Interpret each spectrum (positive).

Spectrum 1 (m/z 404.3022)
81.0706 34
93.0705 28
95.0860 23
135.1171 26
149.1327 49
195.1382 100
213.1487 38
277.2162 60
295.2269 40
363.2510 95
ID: Fragments with one fitting formula: 149.1327 C11H17+, 135.1171 C10H15+, 95.0860 C7H11+, 93.0705 C7H9+, 81.0706 C6H9+. Observed at 8.2 min.

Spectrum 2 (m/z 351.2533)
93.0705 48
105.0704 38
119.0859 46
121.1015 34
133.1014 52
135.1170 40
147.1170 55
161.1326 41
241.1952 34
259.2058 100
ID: Likely formula C21H34O4 ([M+H]+, ion C21H35O4+). Observed at 8.4 min.
Annotated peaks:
259.2058 = C18H27O+ (loss of C3H8O3)
241.1952 = C18H25+
161.1326 = C12H17+
147.1170 = C11H15+
135.1170 = C10H15+
133.1014 = C10H13+
121.1015 = C9H13+
119.0859 = C9H11+
105.0704 = C8H9+
93.0705 = C7H9+

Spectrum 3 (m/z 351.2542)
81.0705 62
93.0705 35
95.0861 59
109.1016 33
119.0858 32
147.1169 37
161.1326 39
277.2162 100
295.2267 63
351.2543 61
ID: Likely formula C21H34O4 ([M+H]+, ion C21H35O4+). Observed at 7.9 min.
Annotated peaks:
351.2543 = C21H35O4+ precursor
295.2267 = C18H31O3+ (loss of C3H4O)
277.2162 = C18H29O2+ (loss of C3H6O2)
161.1326 = C12H17+
147.1169 = C11H15+
119.0858 = C9H11+
109.1016 = C8H13+
95.0861 = C7H11+
93.0705 = C7H9+
81.0705 = C6H9+

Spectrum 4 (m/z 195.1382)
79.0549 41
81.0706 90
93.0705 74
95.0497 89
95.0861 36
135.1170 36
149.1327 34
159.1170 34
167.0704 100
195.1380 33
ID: The ion is C12H19O2+. Observed at 8.4 min.
Annotated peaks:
195.1380 = C12H19O2+ precursor
159.1170 = C12H15+ (loss of 2 H2O)
149.1327 = C11H17+ (loss of CH2O2)
135.1170 = C10H15+ (loss of C2H4O2)
95.0861 = C7H11+
95.0497 = C6H7O+
93.0705 = C7H9+
81.0706 = C6H9+
79.0549 = C6H7+

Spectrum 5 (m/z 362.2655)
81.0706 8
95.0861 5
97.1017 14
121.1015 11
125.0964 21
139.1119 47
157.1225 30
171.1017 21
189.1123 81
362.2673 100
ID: Fragments with one fitting formula: 125.0964 C8H13O+, 121.1015 C9H13+, 97.1017 C7H13+, 95.0861 C7H11+, 81.0706 C6H9+. Observed at 8.3 min.

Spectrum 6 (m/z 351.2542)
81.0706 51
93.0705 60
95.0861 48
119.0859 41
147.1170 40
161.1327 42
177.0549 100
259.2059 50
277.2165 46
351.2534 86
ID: Tentatively the lipid MG 18:3;O (C21H36O5, [M+H-H2O]+). Observed at 8.0 min.
Annotated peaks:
351.2534 = C21H35O4+ precursor
277.2165 = C18H29O2+ (loss of C3H6O2)
259.2059 = C18H27O+ (loss of C3H8O3)
177.0549 = C10H9O3+
161.1327 = C12H17+
147.1170 = C11H15+
119.0859 = C9H11+
95.0861 = C7H11+
93.0705 = C7H9+
81.0706 = C6H9+

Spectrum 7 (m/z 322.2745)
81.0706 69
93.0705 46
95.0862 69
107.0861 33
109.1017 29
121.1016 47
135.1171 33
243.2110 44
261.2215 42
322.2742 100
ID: Tentatively the lipid NAE 18:3 (C20H35NO2, [M+H]+). Observed at 8.2 min.
Annotated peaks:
322.2742 = C20H36NO2+ precursor
261.2215 = C18H29O+ (loss of C2H7NO)
243.2110 = C18H27+ (loss of C2H9NO2)
135.1171 = C10H15+
121.1016 = C9H13+
109.1017 = C8H13+
107.0861 = C8H11+
95.0862 = C7H11+
93.0705 = C7H9+
81.0706 = C6H9+

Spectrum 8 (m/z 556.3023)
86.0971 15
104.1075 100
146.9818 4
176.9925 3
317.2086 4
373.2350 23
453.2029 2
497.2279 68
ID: Likely formula C26H48NO8P ([M+Na]+, ion C26H48NNaO8P+). Likely class: Glycerophospholipids. Observed at 7.9 min.
Annotated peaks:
497.2279 = C23H39NaO8P+ (loss of C3H9N)
146.9818 = C2H5NaO4P+
104.1075 = C5H14NO+
86.0971 = C5H12N+
Ranked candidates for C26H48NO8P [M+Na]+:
0.12 CCCCCc1oc(CCCCCCC(=O)OCC(O)COP(=O)([O-])OCC[N+](C)(C)C)c(C)c1C (in silico)
0.05 CCCCCc1oc(CCCCCCC(=O)OC(CO)COP(=O)([O-])OCC[N+](C)(C)C)c(C)c1C (in silico)
0.83 not listed

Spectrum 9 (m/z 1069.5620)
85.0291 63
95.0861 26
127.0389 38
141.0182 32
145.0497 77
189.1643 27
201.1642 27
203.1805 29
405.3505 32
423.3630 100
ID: [M+H]+ of C54H84O21; probably Soyasaponin bg, CC1=C(O)C(=O)CC(OC2CC(C)(C)CC3C4=CCC5C6(C)CCC(OC7OC(C(=O)O)C(O)C(O)C7OC7OC(CO)C(O)C(O)C7OC7OC(C)C(O)C(O)C7O)C(C)(CO)C6CCC5(C)C4(C)CCC23C)O1 or a near isomer. Observed at 8.0 min.
Annotated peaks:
423.3630 = C30H47O+
203.1805 = C15H23+
201.1642 = C15H21+
189.1643 = C14H21+
145.0497 = C6H9O4+
141.0182 = C6H5O4+
127.0389 = C6H7O3+
95.0861 = C7H11+
85.0291 = C4H5O2+
Ranked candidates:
0.21 Soyasaponin bg, CC1=C(O)C(=O)CC(OC2CC(C)(C)CC3C4=CCC5C6(C)CCC(OC7OC(C(=O)O)C(O)C(O)C7OC7OC(CO)C(O)C(O)C7OC7OC(C)C(O)C(O)C7O)C(C)(CO)C6CCC5(C)C4(C)CCC23C)O1 as [M+H]+
0.03 Primulic acid, CC1OC(OC2C(OC3CCC4(C)C(CCC5(C)C4CC=C4C6CC(C)(C)CCC6(CO)C(O)CC45C)C3(C)C)OC(C(=O)O)C(OC3OC(COC4OC(CO)C(O)C(O)C4O)C(O)C(O)C3O)C2O)C(O)C(O)C1O as [M+H-2H2O]+
0.76 not listed

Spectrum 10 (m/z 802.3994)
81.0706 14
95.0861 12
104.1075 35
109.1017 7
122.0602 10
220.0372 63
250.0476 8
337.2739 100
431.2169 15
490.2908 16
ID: Fragments with one fitting formula: 109.1017 C8H13+, 104.1075 C5H14NO+, 95.0861 C7H11+, 81.0706 C6H9+. Possible markers: 104.1075 (choline). Observed at 8.4 min.

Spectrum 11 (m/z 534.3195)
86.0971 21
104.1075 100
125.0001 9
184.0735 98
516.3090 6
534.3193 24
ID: Probably PC 18:2, C26H48NO8P, as [M+H]+. Observed at 7.9 min.
Annotated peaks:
534.3193 = C26H49NO8P+ precursor
516.3090 = C26H47NO7P+ (loss of H2O)
184.0735 = C5H15NO4P+
125.0001 = C2H6O4P+
104.1075 = C5H14NO+
86.0971 = C5H12N+

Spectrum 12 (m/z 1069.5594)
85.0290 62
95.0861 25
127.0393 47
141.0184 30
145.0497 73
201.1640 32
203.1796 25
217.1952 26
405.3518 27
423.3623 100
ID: [M+H]+ of C54H84O21; probably Soyasaponin bg, CC1=C(O)C(=O)CC(OC2CC(C)(C)CC3C4=CCC5C6(C)CCC(OC7OC(C(=O)O)C(O)C(O)C7OC7OC(CO)C(O)C(O)C7OC7OC(C)C(O)C(O)C7O)C(C)(CO)C6CCC5(C)C4(C)CCC23C)O1 or a near isomer. Observed at 7.9 min.
Annotated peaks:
423.3623 = C30H47O+
405.3518 = C30H45+
217.1952 = C16H25+
203.1796 = C15H23+
201.1640 = C15H21+
145.0497 = C6H9O4+
141.0184 = C6H5O4+
127.0393 = C6H7O3+
95.0861 = C7H11+
85.0290 = C4H5O2+
Ranked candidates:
0.21 Soyasaponin bg, CC1=C(O)C(=O)CC(OC2CC(C)(C)CC3C4=CCC5C6(C)CCC(OC7OC(C(=O)O)C(O)C(O)C7OC7OC(CO)C(O)C(O)C7OC7OC(C)C(O)C(O)C7O)C(C)(CO)C6CCC5(C)C4(C)CCC23C)O1 as [M+H]+
0.03 Primulic acid, CC1OC(OC2C(OC3CCC4(C)C(CCC5(C)C4CC=C4C6CC(C)(C)CCC6(CO)C(O)CC45C)C3(C)C)OC(C(=O)O)C(OC3OC(COC4OC(CO)C(O)C(O)C4O)C(O)C(O)C3O)C2O)C(O)C(O)C1O as [M+H-2H2O]+
0.76 not listed

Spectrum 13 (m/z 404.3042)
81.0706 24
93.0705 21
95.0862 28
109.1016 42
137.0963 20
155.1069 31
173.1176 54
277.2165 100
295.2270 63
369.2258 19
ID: Fragments with one fitting formula: 109.1016 C8H13+, 95.0862 C7H11+, 93.0705 C7H9+, 81.0706 C6H9+. Observed at 8.4 min.

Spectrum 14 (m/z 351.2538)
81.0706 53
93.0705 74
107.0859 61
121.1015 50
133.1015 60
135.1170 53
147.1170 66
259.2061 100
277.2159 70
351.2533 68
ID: Likely formula C21H34O4 ([M+H]+, ion C21H35O4+). Observed at 8.2 min.
Annotated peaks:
351.2533 = C21H35O4+ precursor
277.2159 = C18H29O2+ (loss of C3H6O2)
259.2061 = C18H27O+ (loss of C3H8O3)
147.1170 = C11H15+
135.1170 = C10H15+
133.1015 = C10H13+
121.1015 = C9H13+
107.0859 = C8H11+
93.0705 = C7H9+
81.0706 = C6H9+

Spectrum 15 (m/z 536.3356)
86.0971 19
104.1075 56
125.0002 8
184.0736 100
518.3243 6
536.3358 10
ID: Tentatively the lipid LPC 18:2;O (C26H50NO8P, [M+H]+). Observed at 7.8 min.
Annotated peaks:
536.3358 = C26H51NO8P+ precursor
518.3243 = C26H49NO7P+ (loss of H2O)
184.0736 = C5H15NO4P+
125.0002 = C2H6O4P+
104.1075 = C5H14NO+
86.0971 = C5H12N+

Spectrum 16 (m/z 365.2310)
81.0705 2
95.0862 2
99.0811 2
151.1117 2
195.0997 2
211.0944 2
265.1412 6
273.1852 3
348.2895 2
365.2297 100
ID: Formula candidates: C19H34NaO5+ 0.14. Fragments with one fitting formula: 99.0811 C6H11O+, 95.0862 C7H11+, 81.0705 C6H9+. Observed at 7.9 min.

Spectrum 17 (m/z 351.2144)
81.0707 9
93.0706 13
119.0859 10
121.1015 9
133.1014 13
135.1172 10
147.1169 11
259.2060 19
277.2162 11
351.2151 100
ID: Best ion formula, uncertain: C18H32NaO5+. This spectrum alone may not be enough to confirm it. Observed at 8.2 min.
Annotated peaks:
351.2151 = C18H32NaO5+ precursor
277.2162 = C18H29O2+ (loss of H3NaO3)
259.2060 = C18H27O+ (loss of H5NaO4)
147.1169 = C11H15+
135.1172 = C10H15+
133.1014 = C10H13+
121.1015 = C9H13+
119.0859 = C9H11+
93.0706 = C7H9+
81.0707 = C6H9+

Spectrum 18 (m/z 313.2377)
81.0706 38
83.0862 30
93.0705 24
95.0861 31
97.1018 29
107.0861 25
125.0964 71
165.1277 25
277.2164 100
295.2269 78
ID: Tentatively the lipid FA 18:2;O2 (C18H32O4, [M+H]+). Observed at 8.5 min.
Annotated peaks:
295.2269 = C18H31O3+ (loss of H2O)
277.2164 = C18H29O2+ (loss of 2 H2O)
165.1277 = C11H17O+
125.0964 = C8H13O+
107.0861 = C8H11+
97.1018 = C7H13+
95.0861 = C7H11+
93.0705 = C7H9+
83.0862 = C6H11+
81.0706 = C6H9+

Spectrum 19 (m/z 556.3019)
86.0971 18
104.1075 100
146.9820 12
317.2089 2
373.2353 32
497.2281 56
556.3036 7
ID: Likely formula C26H48NO8P ([M+Na]+, ion C26H48NNaO8P+). Observed at 7.6 min.
Annotated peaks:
556.3036 = C26H48NNaO8P+ precursor
497.2281 = C23H39NaO8P+ (loss of C3H9N)
146.9820 = C2H5NaO4P+
104.1075 = C5H14NO+
86.0971 = C5H12N+
Ranked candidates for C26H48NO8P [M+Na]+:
0.12 CCCCCc1oc(CCCCCCC(=O)OCC(O)COP(=O)([O-])OCC[N+](C)(C)C)c(C)c1C (in silico)
0.05 CCCCCc1oc(CCCCCCC(=O)OC(CO)COP(=O)([O-])OCC[N+](C)(C)C)c(C)c1C (in silico)
0.83 not listed

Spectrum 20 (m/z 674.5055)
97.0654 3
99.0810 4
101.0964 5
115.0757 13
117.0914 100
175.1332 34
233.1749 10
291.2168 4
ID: Likely PPG (11), CC(O)COC(C)COC(C)COC(C)COC(C)COC(C)COC(C)COC(C)COC(C)COC(C)COC(C)CO (C33H68O12, [M+NH4]+). Observed at 8.0 min.
Annotated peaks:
233.1749 = C12H25O4+
175.1332 = C9H19O3+
117.0914 = C6H13O2+
115.0757 = C6H11O2+
101.0964 = C6H13O+
Ranked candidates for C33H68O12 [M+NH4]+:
0.71 PPG (11), CC(O)COC(C)COC(C)COC(C)COC(C)COC(C)COC(C)COC(C)COC(C)COC(C)COC(C)CO
0.29 not listed

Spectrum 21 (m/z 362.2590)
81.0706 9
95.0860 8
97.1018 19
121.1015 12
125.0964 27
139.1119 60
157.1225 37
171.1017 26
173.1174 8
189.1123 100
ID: Fragments with one fitting formula: 125.0964 C8H13O+, 121.1015 C9H13+, 97.1018 C7H13+, 95.0860 C7H11+, 81.0706 C6H9+. Observed at 8.4 min.

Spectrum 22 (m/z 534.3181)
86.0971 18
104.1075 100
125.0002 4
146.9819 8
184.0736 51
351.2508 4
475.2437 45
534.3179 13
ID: Tentatively the lipid LPC 16:0;O (C24H50NO8P, [M+Na]+). Observed at 7.6 min.
Annotated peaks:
534.3179 = C24H50NNaO8P+ precursor
475.2437 = C21H41NaO8P+ (loss of C3H9N)
351.2508 = C19H36NaO4+
146.9819 = C2H5NaO4P+
104.1075 = C5H14NO+
86.0971 = C5H12N+

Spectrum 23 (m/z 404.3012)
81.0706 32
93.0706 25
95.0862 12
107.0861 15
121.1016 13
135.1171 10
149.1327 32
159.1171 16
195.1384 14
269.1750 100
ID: Likely formula C21H38O6 ([M+NH4]+, ion C21H42NO6+). Observed at 7.7 min.
Annotated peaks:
195.1384 = C12H19O2+
159.1171 = C12H15+
149.1327 = C11H17+
135.1171 = C10H15+
121.1016 = C9H13+
107.0861 = C8H11+
95.0862 = C7H11+
93.0706 = C7H9+
81.0706 = C6H9+

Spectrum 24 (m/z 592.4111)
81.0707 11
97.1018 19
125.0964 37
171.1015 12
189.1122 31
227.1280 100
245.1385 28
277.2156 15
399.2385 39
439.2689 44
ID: Fragments with one fitting formula: 125.0964 C8H13O+, 97.1018 C7H13+, 81.0707 C6H9+. Observed at 7.8 min.

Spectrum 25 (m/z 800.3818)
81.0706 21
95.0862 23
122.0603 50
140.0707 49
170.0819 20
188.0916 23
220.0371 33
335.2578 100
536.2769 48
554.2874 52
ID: Fragments with one fitting formula: 170.0819 C8H12NO3+, 122.0603 C7H8NO+, 95.0862 C7H11+, 81.0706 C6H9+. Observed at 8.2 min.

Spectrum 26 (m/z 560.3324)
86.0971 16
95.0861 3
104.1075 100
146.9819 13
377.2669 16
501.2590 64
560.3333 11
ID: Probably LPC 18:1;O, C26H52NO8P, as [M+Na]+. Observed at 7.8 min.
Annotated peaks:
560.3333 = C26H52NNaO8P+ precursor
501.2590 = C23H43NaO8P+ (loss of C3H9N)
377.2669 = C21H38NaO4+
146.9819 = C2H5NaO4P+
104.1075 = C5H14NO+
86.0971 = C5H12N+

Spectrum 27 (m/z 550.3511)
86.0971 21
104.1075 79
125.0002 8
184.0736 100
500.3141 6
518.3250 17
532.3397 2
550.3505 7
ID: Tentatively the lipid LPC 19:2;O (C27H52NO8P, [M+H]+). Observed at 8.5 min.
Annotated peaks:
550.3505 = C27H53NO8P+ precursor
518.3250 = C26H49NO7P+ (loss of CH4O)
500.3141 = C26H47NO6P+ (loss of CH6O2)
184.0736 = C5H15NO4P+
125.0002 = C2H6O4P+
104.1075 = C5H14NO+
86.0971 = C5H12N+

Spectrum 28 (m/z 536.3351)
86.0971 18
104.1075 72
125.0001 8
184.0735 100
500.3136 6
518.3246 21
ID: Tentatively the lipid LPC 18:2;O (C26H50NO8P, [M+H]+). Observed at 7.7 min.
Annotated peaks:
518.3246 = C26H49NO7P+ (loss of H2O)
500.3136 = C26H47NO6P+ (loss of 2 H2O)
184.0735 = C5H15NO4P+
125.0001 = C2H6O4P+
104.1075 = C5H14NO+
86.0971 = C5H12N+

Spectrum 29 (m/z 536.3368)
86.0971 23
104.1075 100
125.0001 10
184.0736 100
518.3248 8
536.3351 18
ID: Tentatively the lipid LPC 18:2;O (C26H50NO8P, [M+H]+). Observed at 8.0 min.
Annotated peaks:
536.3351 = C26H51NO8P+ precursor
518.3248 = C26H49NO7P+ (loss of H2O)
184.0736 = C5H15NO4P+
125.0001 = C2H6O4P+
104.1075 = C5H14NO+
86.0971 = C5H12N+

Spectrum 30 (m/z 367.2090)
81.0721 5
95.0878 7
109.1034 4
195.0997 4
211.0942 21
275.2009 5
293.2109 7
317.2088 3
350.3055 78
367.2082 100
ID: Best ion formula, uncertain: C18H32NaO6+. Observed at 8.4 min.

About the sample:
Source: Mus musculus
MS platform: Q Exactive
Study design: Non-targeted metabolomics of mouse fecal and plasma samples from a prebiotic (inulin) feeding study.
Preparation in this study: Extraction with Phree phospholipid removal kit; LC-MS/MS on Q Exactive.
Treatment: inulin prebiotic
Extract: Phree phospholipid removal kit
Title: Plasma and Fecal Samples
Repository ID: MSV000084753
